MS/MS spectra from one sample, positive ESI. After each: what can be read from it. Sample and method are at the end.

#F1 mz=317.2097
strong (>30%): 69.070 [C5H9+] 91.055 [C7H7+] 93.070 [C7H9+] 109.102 119.086 [C9H11+] 121.101 133.102 [C10H13+] 145.101 [C11H13+] 149.095 [C10H13O+] 159.117 [C12H15+] 163.112 [C11H15O+] 171.116 [C13H15+] 173.130 177.128 [C12H17O+] 215.144 [C15H19O+] 219.137 229.158 257.150
Likely formula C20H28O3 ([M+H]+, ion C20H29O3+). It comes off at 10.8 min.
Structure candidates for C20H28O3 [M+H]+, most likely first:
  hydroxyretinoate, CC(C=CC1=C(C)C(O)CCC1(C)C)=CC=CC(C)=CC(=O)O: 39%
  C=CC1(C)CC2CCC3C(C)(C(=O)O)CCCC3(C)C2=CC1=O: 4%
  other: 57%

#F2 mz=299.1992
strong (>30%): 55.054 [C4H7+] 69.071 81.069 [C6H9+] 91.053 105.070 [C8H9+] 119.086 [C9H11+] 129.069 131.049 [C9H7O+] 143.086 [C11H11+] 147.080 [C10H11O+] 161.097 [C11H13O+] 163.112 [C11H15O+] 169.102 [C13H13+] 173.095 [C12H13O+] 173.131 211.111 [C15H15O+ (C5H12O lost)] 215.145 257.190 [C18H25O+ (C2H2O lost)]
Ion formula probably C20H27O2+. It comes off at 10.8 min.

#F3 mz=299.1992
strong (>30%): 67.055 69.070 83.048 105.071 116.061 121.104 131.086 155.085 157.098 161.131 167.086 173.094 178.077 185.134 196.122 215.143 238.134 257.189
Ion formula probably C20H27O2+. It comes off at 10.8 min.

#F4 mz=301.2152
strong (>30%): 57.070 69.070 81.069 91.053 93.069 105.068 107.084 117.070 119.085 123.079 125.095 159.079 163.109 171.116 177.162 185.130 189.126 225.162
Composition C20H29O2+; not identified further. It comes off at 10.8 min.

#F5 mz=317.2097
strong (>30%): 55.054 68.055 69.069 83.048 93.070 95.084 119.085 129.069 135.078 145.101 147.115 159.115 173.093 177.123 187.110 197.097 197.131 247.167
Composition C20H29O3+; not identified further. It comes off at 10.8 min.

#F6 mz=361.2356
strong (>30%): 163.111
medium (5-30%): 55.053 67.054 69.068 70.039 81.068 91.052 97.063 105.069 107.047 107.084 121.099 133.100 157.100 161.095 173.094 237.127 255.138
Composition C22H33O4+; not identified further. It comes off at 10.8 min.

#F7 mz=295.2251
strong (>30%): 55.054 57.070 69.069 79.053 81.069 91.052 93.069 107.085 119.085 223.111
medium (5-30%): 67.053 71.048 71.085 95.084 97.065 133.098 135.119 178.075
Composition C18H31O3+; not identified further. This scan alone may not settle the call. It comes off at 10.8 min.

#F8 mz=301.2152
strong (>30%): 55.054 [C4H7+] 57.033 [C3H5O+] 69.070 [C5H9+] 79.054 [C6H7+] 91.054 [C7H7+] 93.070 [C7H9+] 95.086 [C7H11+] 105.071 107.086 [C8H11+] 109.101 [C8H13+] 119.086 [C9H11+] 121.101 149.096 [C10H13O+] 157.099 159.118 [C12H15+]
medium (5-30%): 131.085 [C10H11+] 133.099 241.160
Likely formula C20H28O2 ([M+H]+, ion C20H29O2+). It comes off at 10.8 min.
Structure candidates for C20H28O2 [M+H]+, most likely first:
  hypoestenone, CC1=CCC2C(C(C)C)CC(=O)C2(C)CC2=C(C)C(=O)CC12: 11%
  CC1(C)C2CC3=C(CCC4(O3)C(=O)CC3CC4C3(C)C)C1C2: 7%
  other: 82%

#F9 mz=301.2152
strong (>30%): 55.054 [C4H7+] 57.070 [C4H9+] 69.069 [C5H9+] 81.070 [C6H9+] 83.086 [C6H11+] 93.070 [C7H9+] 95.085 [C7H11+] 105.069 [C8H9+] 107.085 [C8H11+] 119.086 [C9H11+] 131.086 [C10H11+] 143.084 157.101 [C12H13+] 173.096 [C12H13O+]
medium (5-30%): 67.054 [C5H7+] 133.101 [C10H13+] 159.116 213.163 [C16H21+ (C4H8O2 lost)]
Likely formula C20H28O2 ([M+H]+, ion C20H29O2+). It comes off at 10.8 min.
Structure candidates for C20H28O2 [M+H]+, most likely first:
  Pisiferal, CC(C)c1cc2c(cc1O)C1(C=O)CCCC(C)(C)C1CC2: 6%
  CC(C)C1=CC2=CCC3C(C)(C)CCCC3(C)C2=C(O)C1=O: 6%
  other: 88%

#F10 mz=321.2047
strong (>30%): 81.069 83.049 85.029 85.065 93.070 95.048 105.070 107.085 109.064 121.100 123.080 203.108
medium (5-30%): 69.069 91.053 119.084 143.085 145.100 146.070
Composition C19H29O4+; not identified further. It comes off at 10.8 min.

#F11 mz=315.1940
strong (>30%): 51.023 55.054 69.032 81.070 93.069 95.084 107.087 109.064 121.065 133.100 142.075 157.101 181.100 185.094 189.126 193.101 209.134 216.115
Composition C20H27O3+; not identified further. It comes off at 10.9 min.

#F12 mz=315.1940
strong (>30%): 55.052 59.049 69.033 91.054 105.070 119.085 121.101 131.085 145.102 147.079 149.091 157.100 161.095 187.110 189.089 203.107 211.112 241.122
Composition C20H27O3+; not identified further. It comes off at 10.9 min.

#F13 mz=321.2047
strong (>30%): 55.055 [C4H7+] 59.050 [C3H7O+] 69.071 81.070 [C6H9+] 85.029 [C4H5O2+] 85.065 [C5H9O+] 93.071 [C7H9+] 107.086 [C8H11+] 109.065 [C7H9O+] 119.087 121.101 133.102 [C10H13+] 137.096 [C9H13O+] 147.117 [C11H15+] 157.101 [C12H13+]
medium (5-30%): 67.054 [C5H7+] 105.070 [C8H9+] 109.103
Likely formula C19H28O4 ([M+H]+, ion C19H29O4+). It comes off at 10.9 min.

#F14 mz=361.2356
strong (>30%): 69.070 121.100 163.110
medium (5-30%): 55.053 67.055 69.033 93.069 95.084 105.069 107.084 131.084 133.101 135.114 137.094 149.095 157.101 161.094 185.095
Composition C22H33O4+; not identified further. It comes off at 10.9 min.

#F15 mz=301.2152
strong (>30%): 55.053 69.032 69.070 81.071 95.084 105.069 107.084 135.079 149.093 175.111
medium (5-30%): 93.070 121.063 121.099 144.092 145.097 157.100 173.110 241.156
Composition C20H29O2+; not identified further. It comes off at 10.9 min.

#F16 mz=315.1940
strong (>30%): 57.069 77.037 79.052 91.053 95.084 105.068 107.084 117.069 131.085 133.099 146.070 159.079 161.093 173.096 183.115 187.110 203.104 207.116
Composition C20H27O3+; not identified further. Much of the strong signal is not assigned to this ion. It comes off at 10.9 min.

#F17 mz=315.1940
strong (>30%): 55.055 [C4H7+] 57.070 [C4H9+] 71.049 [C4H7O+] 77.040 81.070 [C6H9+] 83.084 93.070 [C7H9+] 105.070 [C8H9+] 107.049 [C7H7O+] 109.065 [C7H9O+] 121.065 [C8H9O+] 125.061 125.097 [C8H13O+] 145.099 171.117 [C13H15+] 189.091 [C12H13O2+] 209.132 [C16H17+] 239.146
Likely formula C20H26O3 ([M+H]+, ion C20H27O3+). It comes off at 10.9 min.

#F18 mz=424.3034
strong (>30%): 145.102 [C11H13+] 163.111 [C11H15O+] 297.185
medium (5-30%): 57.033 [C3H5O+] 67.055 [C5H7+] 83.050 [C5H7O+] 95.051 99.079 111.082 149.097 [C10H13O+] 151.113 [C10H15O+] 161.095 [C11H13O+] 173.132 [C13H17+] 199.148 [C15H19+] 223.114 241.160 279.173 315.195
Ion formula probably C24H42NO5+. It comes off at 10.9 min.
Structure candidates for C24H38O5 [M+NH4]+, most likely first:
  Alfaprostol, COC(=O)CCCC=CCC1C(O)CC(O)C1C#CC(O)CCC1CCCCC1: 6%
  C=C(C(=O)OCCCC)C1CCC(C)(O)C(=O)CCC(C)=CCCC2(C)OC2C1: 4%
  other: 90%

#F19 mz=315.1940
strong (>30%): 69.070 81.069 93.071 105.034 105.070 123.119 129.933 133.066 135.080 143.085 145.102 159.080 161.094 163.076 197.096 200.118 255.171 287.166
Composition C20H27O3+; not identified further. It comes off at 11.0 min.

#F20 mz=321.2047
strong (>30%): 77.039 [C6H5+] 81.071 85.029 [C4H5O2+] 109.101 [C8H13+] 121.101 123.116 [C9H15+] 127.076 [C7H11O2+] 136.087 143.086 [C11H11+] 147.118
medium (5-30%): 85.066 93.070 [C7H9+] 99.042 109.064 [C7H9O+] 137.096 [C9H13O+] 149.095 153.127 [C10H17O+] 157.101 [C12H13+]
Likely formula C19H28O4 ([M+H]+, ion C19H29O4+). It comes off at 11.0 min.
Structure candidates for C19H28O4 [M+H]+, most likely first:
  3-HYDROXY-4-(SUCCIN-2-YL)-CARYOLANE delta-LACTONE, CC12CCC3C(CC3(C)C)C3(C1)OC(=O)CC(C(=O)O)C3CC2: 43%
  other: 57%

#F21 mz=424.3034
strong (>30%): 57.034 [C3H5O+] 163.112 [C11H15O+] 297.186 315.196
medium (5-30%): 81.068 83.087 111.081 [C7H11O+] 121.065 [C8H9O+] 123.079 131.087 [C10H11+] 157.101 [C12H13+] 164.116 165.125 185.133 [C14H17+] 213.128 [C15H17O+] 247.171 269.190 361.236 [C22H33O4+ (C2H9NO lost)]
Ion formula probably C24H42NO5+. It comes off at 11.0 min.

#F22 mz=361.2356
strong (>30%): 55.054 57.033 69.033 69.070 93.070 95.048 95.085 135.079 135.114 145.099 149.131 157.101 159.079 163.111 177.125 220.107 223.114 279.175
Composition C22H33O4+; not identified further. It comes off at 11.0 min.

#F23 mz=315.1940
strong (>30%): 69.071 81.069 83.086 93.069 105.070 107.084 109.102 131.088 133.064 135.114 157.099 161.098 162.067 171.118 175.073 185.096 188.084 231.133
Composition C20H27O3+; not identified further. It comes off at 11.0 min.

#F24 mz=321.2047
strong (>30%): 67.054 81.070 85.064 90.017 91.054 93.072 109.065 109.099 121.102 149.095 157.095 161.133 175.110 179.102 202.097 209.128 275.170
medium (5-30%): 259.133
Ion formula probably C19H29O4+. It comes off at 11.0 min.

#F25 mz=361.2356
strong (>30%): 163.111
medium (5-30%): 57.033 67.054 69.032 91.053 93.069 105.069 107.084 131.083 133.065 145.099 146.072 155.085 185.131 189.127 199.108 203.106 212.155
Composition C22H33O4+; not identified further. It comes off at 11.0 min.

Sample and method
Sample origin: Sandwithia guyanensis
MS platform: 6520 Quadrupole Time-of-Flight LC/MS
Preparation in this study: Bark extract fractionated chromatographically; fractions analysed by LC-MS/MS in positive mode on an Agilent 6520 QTOF.
Fraction: F5
Material: bark
Title: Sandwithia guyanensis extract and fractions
